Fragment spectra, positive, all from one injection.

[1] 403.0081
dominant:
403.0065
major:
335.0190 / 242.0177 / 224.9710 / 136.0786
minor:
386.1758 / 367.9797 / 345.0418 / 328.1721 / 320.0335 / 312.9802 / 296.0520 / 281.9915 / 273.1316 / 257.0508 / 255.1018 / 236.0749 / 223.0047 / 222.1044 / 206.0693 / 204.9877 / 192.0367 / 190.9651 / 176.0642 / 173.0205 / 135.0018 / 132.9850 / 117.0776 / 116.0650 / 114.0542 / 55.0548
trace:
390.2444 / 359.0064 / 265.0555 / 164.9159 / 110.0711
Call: Low-mass fragments fit 55.0548 C4H7+. No confident formula. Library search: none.

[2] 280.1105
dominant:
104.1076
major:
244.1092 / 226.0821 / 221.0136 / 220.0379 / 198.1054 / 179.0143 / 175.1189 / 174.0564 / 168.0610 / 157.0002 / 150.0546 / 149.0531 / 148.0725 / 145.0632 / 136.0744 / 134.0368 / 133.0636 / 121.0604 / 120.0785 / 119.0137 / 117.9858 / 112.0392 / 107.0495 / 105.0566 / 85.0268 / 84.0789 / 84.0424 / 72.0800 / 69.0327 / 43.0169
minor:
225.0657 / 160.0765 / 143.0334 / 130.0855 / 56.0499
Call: Low-mass fragments fit 112.0392 C5H6NO2+, 72.0800 C4H10N+, 56.0499 C3H6N+, 43.0169 C2H3O+. No confident formula. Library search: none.

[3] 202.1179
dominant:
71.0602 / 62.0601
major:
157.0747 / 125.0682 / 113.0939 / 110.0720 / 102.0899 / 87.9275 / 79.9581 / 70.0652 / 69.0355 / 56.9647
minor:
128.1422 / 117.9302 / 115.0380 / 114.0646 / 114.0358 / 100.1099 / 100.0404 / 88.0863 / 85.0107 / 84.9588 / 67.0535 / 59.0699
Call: Best ion formula, uncertain: C8H16N3O3+. The call may need more than this one scan. Confidence 0.84.
Fragment ions: 62.0601 C2H8NO+ | 67.0535 C5H7+ | 70.0652 C4H8N+ | 71.0602 C3H7N2+ | 88.0863 C3H10N3+ | 100.0404 C4H6NO2+ | 110.0720 C5H8N3+ | 115.0380 C5H7O3+
Possible structures for C8H15N3O3 [M+H]+ (probability): 2-Oxo-5-(3,3-dimethylguanidine-1-yl)pentanoic acid, CN(C)C(N)=NCCCC(=O)C(=O)O, p=0.23 | 5-(3,3'-dimethylguanidino)-2-oxopentanoate, CN=C(NC)NCCCC(=O)C(=O)O, p=0.21 | not listed, p=0.56

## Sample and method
Organism: Homo sapiens
Mass spectrometer: 6545 Q-TOF LC/MS
Data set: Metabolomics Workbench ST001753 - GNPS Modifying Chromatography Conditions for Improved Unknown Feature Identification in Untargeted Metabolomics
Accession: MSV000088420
